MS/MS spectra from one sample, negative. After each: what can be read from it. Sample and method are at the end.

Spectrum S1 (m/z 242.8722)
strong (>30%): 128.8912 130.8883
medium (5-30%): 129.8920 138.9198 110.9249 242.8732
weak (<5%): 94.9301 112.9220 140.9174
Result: Reads as inorganic or metal-containing ion. Elutes at 297 s. Collision energy 40.

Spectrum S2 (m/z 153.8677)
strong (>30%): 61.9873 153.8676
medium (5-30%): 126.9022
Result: Reads as inorganic or metal-containing ion. Elutes at 298 s. Collision energy 40.

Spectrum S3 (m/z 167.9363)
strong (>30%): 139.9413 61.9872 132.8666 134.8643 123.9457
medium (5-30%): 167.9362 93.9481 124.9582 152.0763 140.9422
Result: Reads as inorganic or metal-containing ion. Elutes at 298 s. Collision energy 40.

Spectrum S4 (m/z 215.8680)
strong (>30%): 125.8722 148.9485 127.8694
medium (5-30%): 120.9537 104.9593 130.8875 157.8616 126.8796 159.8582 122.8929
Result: Reads as inorganic or metal-containing ion. Elutes at 298 s. Collision energy 40.

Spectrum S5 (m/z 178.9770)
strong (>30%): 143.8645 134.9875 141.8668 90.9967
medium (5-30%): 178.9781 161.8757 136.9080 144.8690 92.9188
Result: Reads as inorganic or metal-containing ion. Elutes at 298 s. Collision energy 40.

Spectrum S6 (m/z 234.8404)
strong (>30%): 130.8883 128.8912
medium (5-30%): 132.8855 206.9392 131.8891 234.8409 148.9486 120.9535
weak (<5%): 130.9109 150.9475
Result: Reads as inorganic or metal-containing ion. Elutes at 298 s. Collision energy 40.

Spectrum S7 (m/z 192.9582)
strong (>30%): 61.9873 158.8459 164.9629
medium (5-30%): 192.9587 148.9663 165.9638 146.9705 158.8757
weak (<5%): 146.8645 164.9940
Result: Reads as inorganic or metal-containing ion. Elutes at 298 s. Collision energy 40.

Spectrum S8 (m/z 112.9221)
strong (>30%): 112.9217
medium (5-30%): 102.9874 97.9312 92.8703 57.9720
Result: Reads as inorganic or metal-containing ion. The spectrum may be mixed. Elutes at 298 s. Collision energy 40.

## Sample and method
Organism: Homo sapiens
Instrument: Thermo Orbitrap Exploris 120
Method: negative ion mode, C18
Material: whole blood
Sample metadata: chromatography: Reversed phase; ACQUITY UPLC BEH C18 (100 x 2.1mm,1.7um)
Dataset: Metabolomics characterization of blood samples from patients with maple syrup urine disease (MSUD) in comparison to healthy controls
Accession: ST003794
